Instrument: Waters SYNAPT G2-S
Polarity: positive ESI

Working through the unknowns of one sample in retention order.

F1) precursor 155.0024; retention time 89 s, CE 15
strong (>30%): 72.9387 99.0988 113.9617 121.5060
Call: Likely inorganic or metal-containing ion. A better scan would help confirm this.

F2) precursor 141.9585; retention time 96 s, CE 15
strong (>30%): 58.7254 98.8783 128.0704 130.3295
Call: Likely inorganic or metal-containing ion. A better scan would help confirm this.

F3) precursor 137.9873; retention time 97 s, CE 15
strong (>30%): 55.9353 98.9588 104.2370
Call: Likely inorganic or metal-containing ion. A better scan would help confirm this.

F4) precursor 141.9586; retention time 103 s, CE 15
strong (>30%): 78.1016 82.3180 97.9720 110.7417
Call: Likely inorganic or metal-containing ion. A better scan would help confirm this.

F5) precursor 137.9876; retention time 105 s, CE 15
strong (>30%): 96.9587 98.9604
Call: Likely inorganic or metal-containing ion. A better scan would help confirm this.

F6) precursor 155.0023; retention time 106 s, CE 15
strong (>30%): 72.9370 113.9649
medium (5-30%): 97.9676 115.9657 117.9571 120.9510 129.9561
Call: Likely inorganic or metal-containing ion. A better scan would help confirm this.

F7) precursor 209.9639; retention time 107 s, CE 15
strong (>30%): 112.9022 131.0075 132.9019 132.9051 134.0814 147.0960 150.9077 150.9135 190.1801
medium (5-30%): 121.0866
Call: Likely inorganic or metal-containing ion. A better scan would help confirm this.

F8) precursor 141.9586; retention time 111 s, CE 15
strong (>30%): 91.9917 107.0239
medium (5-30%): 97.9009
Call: Likely inorganic or metal-containing ion. A better scan would help confirm this.

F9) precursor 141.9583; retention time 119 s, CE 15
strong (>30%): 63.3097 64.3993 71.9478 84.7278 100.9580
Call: Likely inorganic or metal-containing ion. A better scan would help confirm this.

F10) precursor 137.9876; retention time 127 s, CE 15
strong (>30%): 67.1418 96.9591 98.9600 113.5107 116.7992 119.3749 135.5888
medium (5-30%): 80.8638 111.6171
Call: Likely inorganic or metal-containing ion. A better scan would help confirm this.

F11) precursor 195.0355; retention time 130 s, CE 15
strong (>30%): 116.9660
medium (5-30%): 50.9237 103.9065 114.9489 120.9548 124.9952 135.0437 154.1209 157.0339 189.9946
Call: Likely inorganic or metal-containing ion. A better scan would help confirm this.

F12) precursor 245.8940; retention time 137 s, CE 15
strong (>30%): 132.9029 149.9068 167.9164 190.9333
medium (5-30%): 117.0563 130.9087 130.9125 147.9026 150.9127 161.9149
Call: Likely inorganic or metal-containing ion.

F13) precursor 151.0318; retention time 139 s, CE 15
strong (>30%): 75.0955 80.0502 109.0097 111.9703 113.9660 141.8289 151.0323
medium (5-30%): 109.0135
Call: [M+H]+ of C7H6N2S; best candidate, uncertain: 2-Aminobenzothiazole, Nc1nc2ccccc2s1. The spectrum may be mixed.

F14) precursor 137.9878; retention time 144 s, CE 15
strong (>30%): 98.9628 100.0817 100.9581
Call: Likely inorganic or metal-containing ion. A better scan would help confirm this.

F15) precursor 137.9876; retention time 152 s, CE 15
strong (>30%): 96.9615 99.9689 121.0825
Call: Likely inorganic or metal-containing ion. A better scan would help confirm this.

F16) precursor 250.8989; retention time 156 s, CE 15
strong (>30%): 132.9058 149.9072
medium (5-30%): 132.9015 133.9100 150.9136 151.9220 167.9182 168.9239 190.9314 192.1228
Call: Likely inorganic or metal-containing ion. A better scan would help confirm this.

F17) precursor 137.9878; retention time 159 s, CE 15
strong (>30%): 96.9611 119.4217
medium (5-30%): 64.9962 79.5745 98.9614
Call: Likely inorganic or metal-containing ion. A better scan would help confirm this.

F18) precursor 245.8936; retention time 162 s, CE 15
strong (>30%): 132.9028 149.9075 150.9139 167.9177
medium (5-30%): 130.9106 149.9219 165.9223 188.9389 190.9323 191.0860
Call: Likely inorganic or metal-containing ion.

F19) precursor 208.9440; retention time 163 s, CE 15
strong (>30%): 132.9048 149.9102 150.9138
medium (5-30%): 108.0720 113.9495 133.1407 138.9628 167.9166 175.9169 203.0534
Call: Likely inorganic or metal-containing ion.

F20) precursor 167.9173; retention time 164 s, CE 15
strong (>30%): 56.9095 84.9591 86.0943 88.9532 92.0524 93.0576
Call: Likely inorganic or metal-containing ion. A better scan would help confirm this.

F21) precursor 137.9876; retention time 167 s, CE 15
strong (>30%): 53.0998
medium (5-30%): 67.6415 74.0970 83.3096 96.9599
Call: Likely inorganic or metal-containing ion. A better scan would help confirm this.

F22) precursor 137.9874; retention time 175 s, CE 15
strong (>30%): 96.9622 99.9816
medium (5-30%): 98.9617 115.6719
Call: Likely inorganic or metal-containing ion. A better scan would help confirm this.

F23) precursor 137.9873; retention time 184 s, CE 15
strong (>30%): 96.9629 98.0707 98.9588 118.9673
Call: Likely inorganic or metal-containing ion. A better scan would help confirm this.

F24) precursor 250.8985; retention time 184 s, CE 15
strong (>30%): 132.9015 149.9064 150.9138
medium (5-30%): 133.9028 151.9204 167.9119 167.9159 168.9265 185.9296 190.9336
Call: Likely inorganic or metal-containing ion.

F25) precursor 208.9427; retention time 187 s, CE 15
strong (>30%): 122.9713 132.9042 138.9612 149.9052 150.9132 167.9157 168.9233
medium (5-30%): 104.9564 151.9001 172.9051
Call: Likely inorganic or metal-containing ion. A better scan would help confirm this.

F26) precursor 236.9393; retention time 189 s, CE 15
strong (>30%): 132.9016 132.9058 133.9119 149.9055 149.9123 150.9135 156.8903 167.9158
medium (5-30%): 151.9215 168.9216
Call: Likely inorganic or metal-containing ion.

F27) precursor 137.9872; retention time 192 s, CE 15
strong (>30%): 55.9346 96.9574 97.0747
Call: Likely inorganic or metal-containing ion. A better scan would help confirm this.

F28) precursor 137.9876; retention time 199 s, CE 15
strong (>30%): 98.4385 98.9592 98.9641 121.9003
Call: Likely inorganic or metal-containing ion. A better scan would help confirm this.

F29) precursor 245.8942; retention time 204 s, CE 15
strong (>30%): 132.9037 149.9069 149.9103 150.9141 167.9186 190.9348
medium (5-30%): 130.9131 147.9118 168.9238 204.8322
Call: Likely inorganic or metal-containing ion.

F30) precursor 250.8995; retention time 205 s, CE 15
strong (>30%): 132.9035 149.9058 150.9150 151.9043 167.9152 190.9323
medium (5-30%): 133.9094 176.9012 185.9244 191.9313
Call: Likely inorganic or metal-containing ion.

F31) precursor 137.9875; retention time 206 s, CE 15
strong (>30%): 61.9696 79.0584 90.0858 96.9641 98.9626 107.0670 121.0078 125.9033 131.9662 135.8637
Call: Likely inorganic or metal-containing ion. A better scan would help confirm this.

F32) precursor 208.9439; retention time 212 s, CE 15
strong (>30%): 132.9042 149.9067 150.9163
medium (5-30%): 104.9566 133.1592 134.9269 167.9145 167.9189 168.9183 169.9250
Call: Likely inorganic or metal-containing ion. A better scan would help confirm this.

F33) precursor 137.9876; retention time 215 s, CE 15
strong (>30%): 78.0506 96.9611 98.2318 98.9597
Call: Likely inorganic or metal-containing ion. A better scan would help confirm this.

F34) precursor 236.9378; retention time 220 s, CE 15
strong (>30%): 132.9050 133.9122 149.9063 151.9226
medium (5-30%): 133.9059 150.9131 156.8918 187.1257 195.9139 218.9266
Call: Likely inorganic or metal-containing ion.
